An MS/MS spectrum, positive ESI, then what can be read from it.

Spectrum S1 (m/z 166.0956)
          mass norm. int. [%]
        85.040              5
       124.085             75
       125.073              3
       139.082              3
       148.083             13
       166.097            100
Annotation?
Mass differences fit C2H2O to 124.085. Fragments with one fitting formula: 85.040 C3H5N2O+. RT 523 s.

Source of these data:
Acquired on: maXis
Study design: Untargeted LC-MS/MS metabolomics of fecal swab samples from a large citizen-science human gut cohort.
Sample: run type: blank
Title: AmericanGut3K dataset
MassIVE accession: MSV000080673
